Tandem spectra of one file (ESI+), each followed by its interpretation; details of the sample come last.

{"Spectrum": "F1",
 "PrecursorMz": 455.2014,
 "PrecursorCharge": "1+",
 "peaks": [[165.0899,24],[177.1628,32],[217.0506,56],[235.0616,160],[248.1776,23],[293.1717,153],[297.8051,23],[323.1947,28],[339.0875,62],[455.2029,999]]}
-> Tentative composition C24H32NaO7+. A better scan would help confirm this. Elutes at 306 s.

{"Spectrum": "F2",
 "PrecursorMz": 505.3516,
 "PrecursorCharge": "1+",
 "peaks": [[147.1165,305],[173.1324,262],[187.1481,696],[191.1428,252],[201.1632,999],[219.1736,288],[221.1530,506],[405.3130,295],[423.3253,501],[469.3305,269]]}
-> Losses from the precursor: 2 H2O to 469.3305. Tentatively Arjungenin, CC1(C)CCC2(C(=O)O)CCC3(C)C(=CCC4C5(C)CC(O)C(O)C(C)(CO)C5CCC43C)C2C1O or a related isomer (C30H48O6, [M+H]+). Class: Prenol lipids. Elutes at 310 s.
Chance of each structure for C30H48O6 [M+H]+: 15% Myrianthic acid, CC1CCC2(C(=O)O)CCC3(C)C(=CCC4C5(C)CC(O)C(O)C(C)(CO)C5CCC43C)C2C1(C)O; 10% Arjungenin, CC1(C)CCC2(C(=O)O)CCC3(C)C(=CCC4C5(C)CC(O)C(O)C(C)(CO)C5CCC43C)C2C1O; 4% 1,2,3,19-Tetrahydroxyurs-12-en-28-oic acid, CC1CCC2(C(=O)O)CCC3(C)C(=CCC4C5(C)C(O)C(O)C(O)C(C)(C)C5CCC43C)C2C1(C)O; 71% none of these

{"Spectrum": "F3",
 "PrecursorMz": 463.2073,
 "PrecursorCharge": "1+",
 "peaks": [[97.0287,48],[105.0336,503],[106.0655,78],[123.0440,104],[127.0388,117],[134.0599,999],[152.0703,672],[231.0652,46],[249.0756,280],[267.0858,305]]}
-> Tentative composition C23H31N2O8+. Elutes at 312 s.

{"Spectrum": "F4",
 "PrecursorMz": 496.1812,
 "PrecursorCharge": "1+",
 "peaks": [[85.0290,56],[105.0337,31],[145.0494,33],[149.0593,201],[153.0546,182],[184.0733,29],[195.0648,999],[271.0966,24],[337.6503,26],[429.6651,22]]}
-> Likely formula C23H26O11 ([M+NH4]+, ion C23H30NO11+). A better scan would help confirm this. Elutes at 314 s.

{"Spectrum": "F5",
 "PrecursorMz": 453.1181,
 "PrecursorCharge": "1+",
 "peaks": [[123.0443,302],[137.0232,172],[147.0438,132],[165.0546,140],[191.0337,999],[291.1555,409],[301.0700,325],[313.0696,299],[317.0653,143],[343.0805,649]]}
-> Tentatively Cinchonain-Ib, O=C1CC(c2ccc(O)c(O)c2)c2c(cc(O)c3c2OC(c2ccc(O)c(O)c2)C(O)C3)O1 or a related isomer (C24H20O9, [M+H]+). Class: Flavonoids. Elutes at 315 s.
Chance of each structure for C24H20O9 [M+H]+: 38% Cinchonain-Ib, O=C1CC(c2ccc(O)c(O)c2)c2c(cc(O)c3c2OC(c2ccc(O)c(O)c2)C(O)C3)O1; 5% cinchonain Id, O=C1CC(c2ccc(O)c(O)c2)c2c(O)cc3c(c2O1)CC(O)C(c1ccc(O)c(O)c1)O3; 4% O=C1CC(c2ccc(O)c(O)c2)c2c(cc3c(c2O)CC(O)C(c2ccc(O)c(O)c2)O3)O1; 53% none of these

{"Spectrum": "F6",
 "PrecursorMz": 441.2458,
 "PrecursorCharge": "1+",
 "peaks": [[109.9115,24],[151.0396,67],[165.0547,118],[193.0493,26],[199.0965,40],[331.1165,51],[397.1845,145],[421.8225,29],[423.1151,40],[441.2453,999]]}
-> Likely formula C21H38O8 ([M+Na]+, ion C21H38NaO8+). A better scan would help confirm this. Elutes at 318 s.

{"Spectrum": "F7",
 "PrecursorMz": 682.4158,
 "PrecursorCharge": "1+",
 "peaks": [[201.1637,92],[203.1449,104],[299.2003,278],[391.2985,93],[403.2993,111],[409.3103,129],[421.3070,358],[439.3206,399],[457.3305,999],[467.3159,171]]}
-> Tentatively Ilexsaponin A1, CC1CCC2(C(=O)OC3OC(CO)C(O)C(O)C3O)CCC3(C)C(=CCC4C5(C)CCC(O)C(C)(C(=O)O)C5CCC43C)C2C1(C)O or a related isomer (C36H56O11, [M+NH4]+). Elutes at 321 s.

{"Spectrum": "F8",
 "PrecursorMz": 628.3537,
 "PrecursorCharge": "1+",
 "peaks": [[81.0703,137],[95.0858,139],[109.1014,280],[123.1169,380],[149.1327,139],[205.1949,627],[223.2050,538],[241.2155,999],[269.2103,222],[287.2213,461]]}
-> Tentative composition C28H54NO14+. Elutes at 322 s.

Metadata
Organism or sample type: Prunus africana
Instrument: Orbitrap Fusion
Setting: botanical garden, adult live plants
Material: stem
Study: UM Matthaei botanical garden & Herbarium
